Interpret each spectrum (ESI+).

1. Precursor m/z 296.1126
103.052 = 15 / 106.029 = 6 "C6H4NO+" / 107.049 = 5 "C7H7O+" / 109.029 = 17 "C6H5O2+" / 114.053 = 9 / 114.948 = 13 / 115.054 = 21 "C9H7+" / 117.033 = 8 "C8H5O+" / 117.069 = 8 "C9H9+" / 119.050 = 15 "C8H7O+" / 127.954 = 6 / 129.067 = 10 / 130.063 = 20 / 131.047 = 31 / 131.085 = 17 "C10H11+" / 132.053 = 16 / 132.081 = 10 "C9H10N+" / 134.095 = 15 "C9H12N+" / 135.065 = 17 "C5H11O4+" / 136.060 = 11 "C4H10NO4+" / 143.073 = 14 / 144.079 = 10 "C10H10N+" / 147.066 = 9 "C6H11O4+" / 148.038 = 12 "C8H6NO2+" / 148.061 = 14 "C5H10NO4+" / 148.078 = 6 / 157.052 = 11 / 162.074 = 8 "C6H12NO4+" / 164.093 = 100 / 172.074 = 5 "C11H10NO+" / 175.039 = 5 "C10H7O3+" / 180.970 = 10 / 184.041 = 10 / 220.109 = 8 / 221.121 = 7 / 278.099 = 10 "C14H16NO5+"
Annotation: Tentative composition C14H18NO6+. RT 122 s.

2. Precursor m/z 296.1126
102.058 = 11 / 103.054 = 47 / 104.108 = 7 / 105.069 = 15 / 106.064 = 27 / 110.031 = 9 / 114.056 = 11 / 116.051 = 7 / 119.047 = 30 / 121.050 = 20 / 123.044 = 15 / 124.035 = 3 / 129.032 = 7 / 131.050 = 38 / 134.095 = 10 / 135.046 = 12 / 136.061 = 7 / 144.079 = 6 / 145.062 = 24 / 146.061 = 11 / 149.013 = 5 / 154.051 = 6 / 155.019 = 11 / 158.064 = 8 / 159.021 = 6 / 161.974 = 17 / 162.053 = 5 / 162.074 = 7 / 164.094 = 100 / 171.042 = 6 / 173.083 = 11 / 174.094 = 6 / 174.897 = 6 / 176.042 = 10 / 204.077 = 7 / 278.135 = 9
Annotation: Composition C14H18NO6+; not identified further. This scan alone may not settle the call. Much of the strong signal is not assigned to this ion. RT 124 s.

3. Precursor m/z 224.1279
103.053 = 100 "C8H7+" / 105.067 = 6 / 106.064 = 6 "C7H8N+" / 107.048 = 12 "C7H7O+" / 115.055 = 5 / 117.056 = 4 / 118.918 = 9 / 119.049 = 26 "C8H7O+" / 121.050 = 8 / 132.083 = 2 / 136.061 = 9 / 177.076 = 8
Annotation: Composition C12H18NO3+; not identified further. This scan alone may not settle the call. RT 121 s.

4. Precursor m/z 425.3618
105.069 = 6 "C8H9+" / 107.049 = 28 "C7H7O+" / 109.029 = 15 "C6H5O2+" / 109.065 = 100 "C7H9O+" / 113.938 = 14 / 121.069 = 4 / 127.074 = 31 "C7H11O2+" / 132.054 = 9 / 139.074 = 21 "C8H11O2+" / 148.050 = 6 / 149.060 = 28 "C9H9O2+" / 150.946 = 9 / 155.070 = 24 "C8H11O3+" / 158.995 = 5 / 160.963 = 8 / 162.070 = 7 / 165.063 = 8 / 171.028 = 16 / 177.053 = 16 / 178.057 = 10 / 191.067 = 7 / 192.070 = 10 / 192.106 = 6 / 211.051 = 15 / 211.084 = 14 / 213.098 = 12 / 217.017 = 8 / 217.968 = 18 / 222.098 = 13 / 226.099 = 3 / 241.098 = 3 / 261.066 = 13 / 270.024 = 3 / 278.122 = 6 / 319.852 = 13 / 364.180 = 2
Annotation: Tentatively DINCH, CC(C)CCCCCCOC(=O)C1CCCCC1C(=O)OCCCCCCC(C)C (C26H48O4, [M+H]+). RT 123 s.
Possible structures for C26H48O4 [M+H]+ (probability): DINCH, CC(C)CCCCCCOC(=O)C1CCCCC1C(=O)OCCCCCCC(C)C (0.56) | dinonyl cyclohexane-1,2-dicarboxylate, CCCCCCCCCOC(=O)C1CCCCC1C(=O)OCCCCCCCCC (0.03) | other (0.41)

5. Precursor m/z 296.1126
106.066 = 16 "C7H8N+" / 107.067 = 26 / 107.085 = 14 "C8H11+" / 110.060 = 11 "C6H8NO+" / 116.048 = 10 "C8H6N+" / 119.046 = 16 / 123.063 = 16 "C4H11O4+" / 130.063 = 19 "C9H8N+" / 131.050 = 21 "C9H7O+" / 136.061 = 15 "C4H10NO4+" / 138.052 = 8 / 139.055 = 9 / 143.073 = 52 / 145.048 = 11 "C6H9O4+" / 146.002 = 14 / 146.059 = 7 "C9H8NO+" / 147.042 = 11 "C9H7O2+" / 149.072 = 14 / 158.059 = 7 "C10H8NO+" / 164.070 = 13 "C9H10NO2+" / 164.093 = 100 / 168.075 = 10 / 169.089 = 15 / 171.069 = 14 / 174.093 = 12 / 175.039 = 12 "C10H7O3+" / 184.076 = 7 "C12H10NO+" / 186.126 = 10 / 192.103 = 11 / 202.081 = 12 / 214.083 = 5 / 218.083 = 9 / 220.109 = 8 / 232.096 = 8 "C13H14NO3+" / 250.168 = 12 / 260.163 = 9
Annotation: Composition C14H18NO6+; not identified further. This scan alone may not settle the call. RT 123 s.

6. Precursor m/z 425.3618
102.002 = 8 / 107.047 = 26 / 109.025 = 6 / 109.065 = 100 "C7H9O+" / 121.103 = 8 / 126.061 = 10 / 127.074 = 42 "C7H11O2+" / 132.080 = 8 / 138.971 = 11 / 142.057 = 7 / 147.046 = 24 / 149.059 = 21 "C9H9O2+" / 150.066 = 39 / 155.070 = 48 "C8H11O3+" / 159.043 = 16 / 159.064 = 5 "C7H11O4+" / 160.047 = 11 / 165.054 = 7 / 166.074 = 5 / 168.073 = 16 / 175.085 = 9 / 175.992 = 12 / 177.053 = 11 / 188.011 = 6 / 190.059 = 10 / 192.065 = 8 / 196.057 = 9 / 204.063 = 7 / 218.996 = 11 / 223.053 = 8 / 233.103 = 8 / 247.014 = 7 / 263.087 = 7 / 307.163 = 15 / 323.044 = 6 / 323.106 = 8
Annotation: Tentatively DINCH, CC(C)CCCCCCOC(=O)C1CCCCC1C(=O)OCCCCCCC(C)C (C26H48O4, [M+H]+). RT 121 s.
Possible structures for C26H48O4 [M+H]+ (probability): DINCH, CC(C)CCCCCCOC(=O)C1CCCCC1C(=O)OCCCCCCC(C)C (0.56) | other (0.44)

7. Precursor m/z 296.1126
100.038 = 13 "C4H6NO2+" / 103.053 = 21 "C8H7+" / 107.046 = 11 / 110.062 = 15 / 110.071 = 12 / 117.034 = 9 "C8H5O+" / 117.059 = 8 / 119.050 = 17 "C8H7O+" / 120.043 = 16 "C7H6NO+" / 120.080 = 10 "C8H10N+" / 122.057 = 22 / 123.015 = 11 / 124.020 = 9 / 130.067 = 13 / 131.050 = 18 / 132.081 = 9 "C9H10N+" / 145.031 = 7 / 146.060 = 13 "C9H8NO+" / 147.042 = 8 / 148.076 = 25 "C9H10NO+" / 149.069 = 13 / 151.050 = 11 / 154.064 = 11 "C11H8N+" / 156.028 = 7 "C6H6NO4+" / 158.056 = 9 / 158.099 = 12 / 161.046 = 9 / 164.092 = 100 "C6H14NO4+" / 174.051 = 17 / 175.039 = 8 "C10H7O3+" / 184.077 = 9 / 186.091 = 17 "C12H12NO+" / 189.115 = 9 / 193.043 = 6 / 220.098 = 7 / 222.058 = 13
Annotation: Composition C14H18NO6+; not identified further. This scan alone may not settle the call. RT 120 s.

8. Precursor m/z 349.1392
103.055 = 17 "C8H7+" / 115.052 = 11 / 118.064 = 61 "C8H8N+" / 127.039 = 21 "C6H7O3+" / 128.064 = 18 / 129.068 = 30 / 130.051 = 12 / 130.064 = 90 "C9H8N+" / 132.081 = 17 "C9H10N+" / 133.065 = 12 "C9H9O+" / 138.056 = 9 "C7H8NO2+" / 143.072 = 13 / 144.080 = 48 "C10H10N+" / 145.076 = 9 "C9H9N2+" / 146.060 = 100 "C9H8NO+" / 156.080 = 91 "C11H10N+" / 158.085 = 10 / 166.078 = 7 / 168.080 = 33 "C12H10N+" / 169.040 = 8 / 170.058 = 29 / 175.038 = 11 "C10H7O3+" / 183.069 = 7 / 184.072 = 19 / 190.063 = 12 "C14H8N+" / 195.090 = 22 "C13H11N2+" / 196.098 = 12 "C10H14NO3+" / 200.071 = 9 "C12H10NO2+" / 202.086 = 7 "C12H12NO2+" / 203.953 = 8 / 205.050 = 12 "C11H9O4+" / 206.096 = 12 "C15H12N+" / 212.070 = 13 "C13H10NO2+" / 226.104 = 8 / 238.075 = 8 / 240.101 = 12 "C15H14NO2+"
Annotation: C17H21N2O6+; most likely C17H20N2O6 as [M+H]+. No structure assigned. RT 123 s.

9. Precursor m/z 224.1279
103.053 = 100 "C8H7+" / 104.048 = 13 "C7H6N+" / 105.069 = 25 "C8H9+" / 107.052 = 5 / 108.960 = 12 / 109.051 = 17 / 110.060 = 18 "C6H8NO+" / 110.976 = 21 / 117.055 = 23 "C5H9O3+" / 119.047 = 49 / 120.040 = 19 / 120.055 = 13 / 121.027 = 15 "C7H5O2+" / 124.990 = 4 / 126.055 = 5 "C6H8NO2+" / 128.048 = 17 "C9H6N+" / 129.032 = 18 "C9H5O+" / 130.063 = 10 / 132.042 = 15 / 136.054 = 4 / 138.043 = 14 / 147.043 = 19 "C9H7O2+" / 159.087 = 10 / 170.098 = 9
Annotation: Tentative composition C12H18NO3+. RT 118 s.

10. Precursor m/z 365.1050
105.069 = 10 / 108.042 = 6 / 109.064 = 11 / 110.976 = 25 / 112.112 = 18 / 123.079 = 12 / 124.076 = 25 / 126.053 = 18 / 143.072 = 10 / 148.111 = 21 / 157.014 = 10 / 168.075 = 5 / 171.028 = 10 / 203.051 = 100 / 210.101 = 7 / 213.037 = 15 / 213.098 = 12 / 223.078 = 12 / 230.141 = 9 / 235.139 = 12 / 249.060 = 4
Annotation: Losses from the precursor: C6H10O5 to 203.051. By mass alone: 124.076 C7H10NO+, 112.112 C7H14N+, 105.069 C8H9+. RT 121 s.

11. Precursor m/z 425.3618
100.056 = 4 / 103.041 = 8 / 104.999 = 5 / 109.064 = 100 "C7H9O+" / 112.112 = 6 / 120.079 = 7 / 121.065 = 6 "C8H9O+" / 126.056 = 10 / 127.074 = 38 "C7H11O2+" / 129.033 = 8 / 130.059 = 7 / 131.050 = 10 / 135.010 = 7 / 136.047 = 5 / 137.054 = 13 / 143.018 = 10 / 149.058 = 47 "C9H9O2+" / 150.062 = 24 / 154.034 = 12 / 155.071 = 28 "C8H11O3+" / 159.029 = 12 / 160.047 = 18 / 160.970 = 6 / 165.072 = 6 / 167.032 = 7 / 175.035 = 4 / 177.053 = 17 / 189.111 = 7 "C9H17O4+" / 194.073 = 8 / 196.101 = 4 / 210.036 = 4 / 263.093 = 3 / 266.096 = 6 / 273.026 = 10 / 274.909 = 6 / 277.126 = 5
Annotation: Tentatively DINCH, CC(C)CCCCCCOC(=O)C1CCCCC1C(=O)OCCCCCCC(C)C (C26H48O4, [M+H]+). RT 124 s.
Possible structures for C26H48O4 [M+H]+ (probability): DINCH, CC(C)CCCCCCOC(=O)C1CCCCC1C(=O)OCCCCCCC(C)C (0.56) | other (0.44)

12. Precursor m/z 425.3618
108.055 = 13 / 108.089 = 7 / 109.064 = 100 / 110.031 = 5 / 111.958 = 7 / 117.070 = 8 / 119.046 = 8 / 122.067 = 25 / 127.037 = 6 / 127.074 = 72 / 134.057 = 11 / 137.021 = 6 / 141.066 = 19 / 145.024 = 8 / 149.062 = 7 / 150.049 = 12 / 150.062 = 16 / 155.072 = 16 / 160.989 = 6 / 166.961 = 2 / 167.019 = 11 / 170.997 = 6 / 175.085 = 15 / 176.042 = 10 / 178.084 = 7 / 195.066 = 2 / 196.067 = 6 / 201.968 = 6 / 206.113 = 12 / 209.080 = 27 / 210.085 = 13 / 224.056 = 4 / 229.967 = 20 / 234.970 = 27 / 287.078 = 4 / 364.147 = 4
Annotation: Tentatively DINCH, CC(C)CCCCCCOC(=O)C1CCCCC1C(=O)OCCCCCCC(C)C (C26H48O4, [M+H]+). Much of the strong signal is not assigned to this ion. RT 119 s.

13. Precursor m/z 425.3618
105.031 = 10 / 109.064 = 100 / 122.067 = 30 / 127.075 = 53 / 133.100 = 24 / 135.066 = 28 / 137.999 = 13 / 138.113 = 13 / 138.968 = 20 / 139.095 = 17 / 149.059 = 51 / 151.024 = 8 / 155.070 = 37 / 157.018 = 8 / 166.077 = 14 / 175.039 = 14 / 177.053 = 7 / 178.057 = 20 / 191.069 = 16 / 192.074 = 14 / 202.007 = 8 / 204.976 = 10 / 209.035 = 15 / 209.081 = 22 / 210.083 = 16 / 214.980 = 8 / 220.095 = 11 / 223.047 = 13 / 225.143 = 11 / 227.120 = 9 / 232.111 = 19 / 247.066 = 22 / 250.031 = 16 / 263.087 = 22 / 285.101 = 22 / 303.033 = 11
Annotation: Tentatively DINCH, CC(C)CCCCCCOC(=O)C1CCCCC1C(=O)OCCCCCCC(C)C (C26H48O4, [M+H]+). RT 120 s.

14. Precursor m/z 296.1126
100.112 = 5 "C6H14N+" / 103.053 = 11 "C8H7+" / 104.062 = 9 / 105.055 = 6 "C4H9O3+" / 114.056 = 9 "C5H8NO2+" / 117.056 = 18 / 118.064 = 23 "C8H8N+" / 119.048 = 16 "C8H7O+" / 119.084 = 6 "C9H11+" / 120.882 = 7 / 122.060 = 10 "C7H8NO+" / 123.067 = 10 / 126.944 = 7 / 128.061 = 5 / 130.043 = 4 / 131.047 = 61 "C9H7O+" / 134.061 = 4 "C8H8NO+" / 135.065 = 11 "C5H11O4+" / 136.060 = 11 "C4H10NO4+" / 137.082 = 7 / 143.019 = 12 / 143.068 = 4 / 145.018 = 5 / 146.061 = 16 "C9H8NO+" / 147.116 = 6 "C11H15+" / 149.013 = 5 / 161.055 = 4 / 164.070 = 6 "C9H10NO2+" / 164.093 = 100 / 167.090 = 6 / 174.980 = 6 / 175.040 = 6 "C10H7O3+" / 176.111 = 7 / 180.956 = 10 / 186.088 = 11 / 187.025 = 7
Annotation: Tentative composition C14H18NO6+. This scan alone may not settle the call. RT 119 s.
Possible structures for C14H17NO6 [M+H]+ (probability): OCC1OC2(CC(c3ccccc3)=NO2)C(O)C(O)C1O (0.11) | other (0.89)

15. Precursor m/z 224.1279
103.054 = 100 "C8H7+" / 108.042 = 21 / 108.960 = 18 / 109.051 = 5 / 112.039 = 22 "C5H6NO2+" / 116.051 = 6 / 119.046 = 14 / 120.055 = 34 / 120.082 = 7 "C8H10N+" / 123.065 = 25 / 133.963 = 16 / 136.113 = 26 "C9H14N+" / 144.083 = 7 / 161.042 = 11 / 161.081 = 9 / 180.032 = 30 / 196.086 = 10
Annotation: Composition C12H18NO3+; not identified further. This scan alone may not settle the call. RT 125 s.

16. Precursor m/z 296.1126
103.052 = 17 / 104.051 = 6 / 105.069 = 4 / 106.039 = 17 / 106.064 = 6 "C7H8N+" / 109.029 = 11 "C6H5O2+" / 116.048 = 5 "C8H6N+" / 117.033 = 14 "C8H5O+" / 119.050 = 17 "C8H7O+" / 119.073 = 6 / 120.041 = 5 / 121.065 = 12 "C8H9O+" / 122.034 = 4 / 127.075 = 5 "C7H11O2+" / 128.064 = 7 / 131.047 = 10 / 133.052 = 4 / 134.058 = 4 / 135.067 = 16 / 136.060 = 9 "C4H10NO4+" / 138.054 = 8 "C7H8NO2+" / 142.040 = 6 / 146.061 = 7 / 148.073 = 4 / 149.069 = 10 / 156.079 = 12 "C11H10N+" / 158.033 = 4 / 158.094 = 21 / 164.093 = 100 "C6H14NO4+" / 166.073 = 7 / 175.039 = 5 "C10H7O3+" / 176.037 = 4 / 178.122 = 11 "C11H16NO+" / 188.081 = 6 / 206.136 = 10 / 223.095 = 4
Annotation: Composition C14H18NO6+; not identified further. This scan alone may not settle the call. RT 126 s.

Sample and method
Organism: Oldenlandia diffusa
Instrument: 6545 Q-TOF LC/MS
Preparation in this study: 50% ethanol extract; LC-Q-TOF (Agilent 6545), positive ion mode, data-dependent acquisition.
Study design: Herbal medicine extract of Oldenlandia diffusa (BHSSC) was prepared with 50% ethanol and profiled by LC-Q-TOF in positive ion mode. Five replicate data-dependent acquisition runs are provided with no comparison groups.
Material: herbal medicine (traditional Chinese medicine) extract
Extract: 50% ethanol
Dataset: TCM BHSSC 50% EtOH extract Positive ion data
Tags: TCM, 50% EtOH extract
